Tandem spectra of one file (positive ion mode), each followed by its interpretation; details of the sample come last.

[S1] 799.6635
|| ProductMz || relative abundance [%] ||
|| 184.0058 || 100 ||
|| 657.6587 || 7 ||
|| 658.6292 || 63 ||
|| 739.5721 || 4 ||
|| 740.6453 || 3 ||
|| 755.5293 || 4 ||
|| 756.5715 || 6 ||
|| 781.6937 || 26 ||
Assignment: Ion formula probably C46H92N2O6P+. A better scan would help confirm this. Elutes at 3544 s.

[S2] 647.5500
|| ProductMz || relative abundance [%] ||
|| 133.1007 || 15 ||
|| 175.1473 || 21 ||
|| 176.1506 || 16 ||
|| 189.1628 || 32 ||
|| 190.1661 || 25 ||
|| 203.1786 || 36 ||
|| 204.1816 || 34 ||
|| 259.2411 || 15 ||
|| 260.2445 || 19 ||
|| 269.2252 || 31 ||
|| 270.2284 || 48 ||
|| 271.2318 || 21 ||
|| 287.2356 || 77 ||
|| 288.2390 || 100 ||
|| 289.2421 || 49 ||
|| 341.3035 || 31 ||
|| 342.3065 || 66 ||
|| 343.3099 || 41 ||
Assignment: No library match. No confident formula. By mass alone: 133.1007 C10H13+. Elutes at 3545 s.

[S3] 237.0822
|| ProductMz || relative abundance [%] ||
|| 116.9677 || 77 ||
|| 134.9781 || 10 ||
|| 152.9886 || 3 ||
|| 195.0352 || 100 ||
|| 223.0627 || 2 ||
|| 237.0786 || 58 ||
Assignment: Probably not a sample metabolite as such: calcium adduct ion, CaC8H21O3S+. Elutes at 3551 s.

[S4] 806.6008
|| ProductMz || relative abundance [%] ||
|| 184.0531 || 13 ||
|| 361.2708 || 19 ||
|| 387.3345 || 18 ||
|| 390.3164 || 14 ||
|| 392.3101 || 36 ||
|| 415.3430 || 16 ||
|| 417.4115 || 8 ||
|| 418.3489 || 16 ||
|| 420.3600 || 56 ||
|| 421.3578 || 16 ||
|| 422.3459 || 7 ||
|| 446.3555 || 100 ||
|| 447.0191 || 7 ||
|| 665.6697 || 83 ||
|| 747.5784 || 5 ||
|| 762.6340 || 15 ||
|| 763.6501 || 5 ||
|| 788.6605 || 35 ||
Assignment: Ion formula probably C47H85NO7P+. Elutes at 3554 s.

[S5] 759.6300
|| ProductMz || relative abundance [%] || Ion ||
|| 184.0156 || 100 || C7H7NO3P+ ||
|| 185.0771 || 2 ||  ||
|| 391.3134 || 3 ||  ||
|| 392.2960 || 3 ||  ||
|| 393.2521 || 2 ||  ||
|| 463.2933 || 3 ||  ||
|| 491.3901 || 2 ||  ||
|| 618.6350 || 16 ||  ||
|| 639.7281 || 2 ||  ||
|| 661.5701 || 17 ||  ||
|| 699.6088 || 3 ||  ||
|| 700.6029 || 3 ||  ||
|| 741.7400 || 18 ||  ||
Assignment: A weak lead: SM 38:1;O2, C43H87N2O6P, [M+H]+. A better scan would help confirm this. Elutes at 3558 s.

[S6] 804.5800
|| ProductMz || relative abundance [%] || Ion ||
|| 184.0506 || 5 ||  ||
|| 385.3046 || 30 || C24H42NaO2+ ||
|| 385.9431 || 2 ||  ||
|| 420.3469 || 100 || C26H46NO3+ ||
|| 421.0417 || 5 ||  ||
|| 619.6129 || 3 ||  ||
|| 662.6616 || 7 ||  ||
|| 663.6575 || 10 ||  ||
|| 680.6614 || 4 ||  ||
|| 681.6549 || 4 ||  ||
|| 745.6083 || 6 ||  ||
|| 759.8496 || 5 ||  ||
|| 760.6318 || 51 ||  ||
|| 761.6260 || 45 ||  ||
|| 786.7120 || 18 ||  ||
Assignment: Ion formula probably C45H84NNaO7P+. Another ion of the same compound would help confirm this. Elutes at 3560 s.

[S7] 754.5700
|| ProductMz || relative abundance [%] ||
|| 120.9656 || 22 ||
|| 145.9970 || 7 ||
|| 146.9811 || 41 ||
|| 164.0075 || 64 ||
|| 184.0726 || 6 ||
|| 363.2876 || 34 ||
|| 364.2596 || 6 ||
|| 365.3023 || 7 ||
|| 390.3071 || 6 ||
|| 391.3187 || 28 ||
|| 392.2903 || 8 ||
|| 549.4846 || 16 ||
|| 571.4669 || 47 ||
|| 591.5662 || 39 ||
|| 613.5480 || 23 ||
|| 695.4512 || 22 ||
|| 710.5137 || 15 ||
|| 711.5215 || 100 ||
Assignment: Ion formula probably C43H81NO7P+. Elutes at 3560 s.

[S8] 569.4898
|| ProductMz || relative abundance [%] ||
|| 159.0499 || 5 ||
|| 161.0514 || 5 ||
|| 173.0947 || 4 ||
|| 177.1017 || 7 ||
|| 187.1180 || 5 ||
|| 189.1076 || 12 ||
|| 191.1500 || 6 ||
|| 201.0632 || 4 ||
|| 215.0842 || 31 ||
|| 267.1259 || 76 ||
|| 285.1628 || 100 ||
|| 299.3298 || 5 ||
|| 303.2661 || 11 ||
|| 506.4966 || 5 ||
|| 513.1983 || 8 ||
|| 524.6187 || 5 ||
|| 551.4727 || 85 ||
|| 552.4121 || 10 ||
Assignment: Ion formula probably C38H65O3+. Elutes at 3568 s.

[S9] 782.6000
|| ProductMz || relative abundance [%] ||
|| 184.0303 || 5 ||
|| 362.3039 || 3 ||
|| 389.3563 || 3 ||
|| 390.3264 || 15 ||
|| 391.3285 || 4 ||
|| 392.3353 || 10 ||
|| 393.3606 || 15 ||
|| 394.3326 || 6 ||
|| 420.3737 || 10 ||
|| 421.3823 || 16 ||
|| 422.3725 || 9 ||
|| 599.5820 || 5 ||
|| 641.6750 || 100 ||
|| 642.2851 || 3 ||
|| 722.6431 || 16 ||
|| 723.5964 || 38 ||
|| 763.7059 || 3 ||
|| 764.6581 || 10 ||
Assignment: Ion formula probably C45H85NO7P+. A better scan would help confirm this. Some main peaks are unassigned, so the spectrum may be mixed. Elutes at 3569 s.

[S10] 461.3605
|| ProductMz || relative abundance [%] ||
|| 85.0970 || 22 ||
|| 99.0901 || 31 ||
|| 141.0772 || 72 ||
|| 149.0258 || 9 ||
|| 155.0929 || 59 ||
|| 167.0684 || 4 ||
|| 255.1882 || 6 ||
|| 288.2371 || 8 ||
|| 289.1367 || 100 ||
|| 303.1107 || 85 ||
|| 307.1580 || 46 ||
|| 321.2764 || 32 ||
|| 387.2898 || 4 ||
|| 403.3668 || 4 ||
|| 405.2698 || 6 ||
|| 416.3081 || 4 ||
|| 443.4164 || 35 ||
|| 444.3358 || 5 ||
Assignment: The ion is C29H49O4+. A better scan would help confirm this. Some main peaks are unassigned, so the spectrum may be mixed. Elutes at 3579 s.

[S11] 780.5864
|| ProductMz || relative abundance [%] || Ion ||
|| 361.2585 || 21 ||  ||
|| 364.2543 || 4 ||  ||
|| 389.3157 || 33 || C22H46O3P+ ||
|| 390.2391 || 4 ||  ||
|| 392.2885 || 81 ||  ||
|| 393.2225 || 3 ||  ||
|| 417.3246 || 2 ||  ||
|| 420.3129 || 100 ||  ||
|| 420.9237 || 5 ||  ||
|| 639.6140 || 9 ||  ||
|| 721.6031 || 3 ||  ||
|| 762.6161 || 25 ||  ||
Assignment: Ion formula probably C45H83NO7P+. Elutes at 3582 s.

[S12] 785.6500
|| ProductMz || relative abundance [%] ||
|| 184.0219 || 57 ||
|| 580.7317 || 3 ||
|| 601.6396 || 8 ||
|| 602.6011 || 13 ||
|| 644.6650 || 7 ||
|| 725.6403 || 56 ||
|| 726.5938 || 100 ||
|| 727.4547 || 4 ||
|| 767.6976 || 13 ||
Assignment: Ion formula probably C45H90N2O6P+. Elutes at 3590 s.

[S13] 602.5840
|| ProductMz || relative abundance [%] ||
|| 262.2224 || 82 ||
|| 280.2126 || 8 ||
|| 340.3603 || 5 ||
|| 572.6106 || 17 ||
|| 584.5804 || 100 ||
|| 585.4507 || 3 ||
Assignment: The ion is C40H76NO2+. A better scan would help confirm this. Elutes at 3593 s.

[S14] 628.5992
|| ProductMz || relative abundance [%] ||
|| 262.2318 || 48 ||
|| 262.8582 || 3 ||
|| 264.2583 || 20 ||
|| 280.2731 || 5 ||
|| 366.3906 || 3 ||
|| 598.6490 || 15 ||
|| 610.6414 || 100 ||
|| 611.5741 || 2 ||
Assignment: The ion is C42H78NO2+. A better scan would help confirm this. Some main peaks are unassigned, so the spectrum may be mixed. Elutes at 3597 s.

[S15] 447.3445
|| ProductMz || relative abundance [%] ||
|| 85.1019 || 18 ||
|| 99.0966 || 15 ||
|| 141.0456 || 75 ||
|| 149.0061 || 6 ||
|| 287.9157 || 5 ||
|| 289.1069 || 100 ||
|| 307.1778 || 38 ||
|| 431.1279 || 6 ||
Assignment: Ion formula probably C28H47O4+. A better scan would help confirm this. Some main peaks are unassigned, so the spectrum may be mixed. Elutes at 3597 s.

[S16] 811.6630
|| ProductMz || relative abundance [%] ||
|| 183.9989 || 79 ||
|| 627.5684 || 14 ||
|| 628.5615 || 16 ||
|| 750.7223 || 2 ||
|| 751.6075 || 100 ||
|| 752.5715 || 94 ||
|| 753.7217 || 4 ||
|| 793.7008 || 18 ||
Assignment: Ion formula probably C47H92N2O6P+. Another ion of the same compound would help confirm this. Elutes at 3597 s.

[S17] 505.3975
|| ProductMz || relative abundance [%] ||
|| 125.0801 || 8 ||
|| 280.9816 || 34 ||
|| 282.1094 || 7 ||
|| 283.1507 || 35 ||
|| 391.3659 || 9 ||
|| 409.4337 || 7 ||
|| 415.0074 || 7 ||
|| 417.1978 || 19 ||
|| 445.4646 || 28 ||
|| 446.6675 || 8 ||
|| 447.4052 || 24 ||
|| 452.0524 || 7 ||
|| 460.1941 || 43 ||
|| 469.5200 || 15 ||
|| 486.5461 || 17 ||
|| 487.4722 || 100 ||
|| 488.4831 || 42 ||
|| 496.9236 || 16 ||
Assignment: Reads as siloxane background ion. A better scan would help confirm this. Elutes at 3602 s.

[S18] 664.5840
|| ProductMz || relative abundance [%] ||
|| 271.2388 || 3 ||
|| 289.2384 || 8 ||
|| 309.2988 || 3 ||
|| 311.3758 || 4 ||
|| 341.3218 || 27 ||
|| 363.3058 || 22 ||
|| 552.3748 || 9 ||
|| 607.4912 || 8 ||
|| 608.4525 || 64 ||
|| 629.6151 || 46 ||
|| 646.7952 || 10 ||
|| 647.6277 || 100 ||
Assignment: Reads as inorganic or metal-containing ion. Elutes at 3611 s.

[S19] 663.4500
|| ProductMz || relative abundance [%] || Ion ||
|| 217.0169 || 2 ||  ||
|| 439.2019 || 6 || C26H32O4P+ ||
|| 495.2635 || 88 || C30H40O4P+ ||
|| 551.3257 || 100 || C34H48O4P+ ||
|| 607.3882 || 42 || C38H56O4P+ (loss of C4H8) ||
|| 663.4496 || 5 || C42H64O4P+ (precursor) ||
Assignment: [M+H]+ of C42H63O4P, probably Tris(2,4-di-tert-butylphenyl)phosphate, CC(C)(C)c1ccc(OP(=O)(Oc2ccc(C(C)(C)C)cc2C(C)(C)C)Oc2ccc(C(C)(C)C)cc2C(C)(C)C)c(C(C)(C)C)c1. Likely class: Organic phosphoric acids and derivatives. Elutes at 3611 s.
Candidates for C42H63O4P [M+H]+, with the chance of each: Tris(2,4-di-tert-butylphenyl)phosphate, CC(C)(C)c1ccc(OP(=O)(Oc2ccc(C(C)(C)C)cc2C(C)(C)C)Oc2ccc(C(C)(C)C)cc2C(C)(C)C)c(C(C)(C)C)c1 0.80; tris(3,5-ditert-butylphenyl) phosphate, CC(C)(C)c1cc(OP(=O)(Oc2cc(C(C)(C)C)cc(C(C)(C)C)c2)Oc2cc(C(C)(C)C)cc(C(C)(C)C)c2)cc(C(C)(C)C)c1 0.04; something else 0.16

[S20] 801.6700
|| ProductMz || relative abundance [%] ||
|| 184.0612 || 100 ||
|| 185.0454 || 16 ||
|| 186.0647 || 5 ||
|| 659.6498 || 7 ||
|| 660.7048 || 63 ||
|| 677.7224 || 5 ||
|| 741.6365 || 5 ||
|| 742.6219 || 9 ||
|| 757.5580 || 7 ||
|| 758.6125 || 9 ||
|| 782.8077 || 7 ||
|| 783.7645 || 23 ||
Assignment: Ion formula probably C46H92N2O6P+. What was isolated is the M+2 isotope of that ion. Elutes at 3613 s.

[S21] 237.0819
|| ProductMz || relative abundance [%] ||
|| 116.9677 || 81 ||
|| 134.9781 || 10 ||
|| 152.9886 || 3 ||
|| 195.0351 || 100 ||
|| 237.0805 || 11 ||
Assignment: Probably not a sample metabolite as such: calcium adduct ion, CaC8H21O3S+. Elutes at 3615 s.

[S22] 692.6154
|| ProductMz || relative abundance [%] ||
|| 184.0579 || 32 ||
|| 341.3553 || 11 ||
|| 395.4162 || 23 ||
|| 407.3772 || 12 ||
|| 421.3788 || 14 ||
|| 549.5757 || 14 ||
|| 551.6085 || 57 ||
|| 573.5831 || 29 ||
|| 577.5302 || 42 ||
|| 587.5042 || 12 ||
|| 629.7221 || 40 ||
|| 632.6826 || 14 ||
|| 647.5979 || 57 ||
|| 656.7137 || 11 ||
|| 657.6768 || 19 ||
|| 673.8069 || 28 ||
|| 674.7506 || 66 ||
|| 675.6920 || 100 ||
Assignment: Ion formula probably C43H82NO5+. Elutes at 3616 s.

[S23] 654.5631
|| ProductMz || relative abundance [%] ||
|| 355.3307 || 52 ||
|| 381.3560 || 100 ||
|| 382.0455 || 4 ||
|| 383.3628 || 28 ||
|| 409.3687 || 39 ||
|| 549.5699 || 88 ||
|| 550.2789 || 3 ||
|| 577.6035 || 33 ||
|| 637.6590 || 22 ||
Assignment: The ion is C39H76NO6+. A better scan would help confirm this. Elutes at 3651 s.

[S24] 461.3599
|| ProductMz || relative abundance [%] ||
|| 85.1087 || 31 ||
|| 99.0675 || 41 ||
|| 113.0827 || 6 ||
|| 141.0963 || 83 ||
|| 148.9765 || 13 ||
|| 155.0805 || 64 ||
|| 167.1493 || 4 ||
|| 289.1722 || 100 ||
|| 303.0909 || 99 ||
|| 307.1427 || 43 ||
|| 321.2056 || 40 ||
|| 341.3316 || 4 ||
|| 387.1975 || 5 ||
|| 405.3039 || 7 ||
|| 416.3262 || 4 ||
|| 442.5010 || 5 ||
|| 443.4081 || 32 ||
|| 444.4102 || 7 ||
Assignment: The ion is C29H49O4+. A better scan would help confirm this. Some main peaks are unassigned, so the spectrum may be mixed. Elutes at 3652 s.

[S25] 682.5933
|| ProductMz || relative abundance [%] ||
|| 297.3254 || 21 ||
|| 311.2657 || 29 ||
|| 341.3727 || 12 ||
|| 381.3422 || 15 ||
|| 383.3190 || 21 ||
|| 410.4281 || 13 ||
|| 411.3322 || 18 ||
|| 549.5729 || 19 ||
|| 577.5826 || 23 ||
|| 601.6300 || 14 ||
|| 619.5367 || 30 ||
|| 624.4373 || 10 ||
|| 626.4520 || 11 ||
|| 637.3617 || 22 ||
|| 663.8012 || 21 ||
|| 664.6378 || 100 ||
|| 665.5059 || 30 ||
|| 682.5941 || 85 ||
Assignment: Ion formula probably C41H80NO6+. A better scan would help confirm this. Some main peaks are unassigned, so the spectrum may be mixed. Elutes at 3659 s.

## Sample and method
Sample origin: Mus musculus
MS platform: LTQ Orbitrap Velos
Sample: method: lipidomics LC-MS/MS positive mode, LTQ Orbitrap Velos; material: lung; time: 4 days
Project: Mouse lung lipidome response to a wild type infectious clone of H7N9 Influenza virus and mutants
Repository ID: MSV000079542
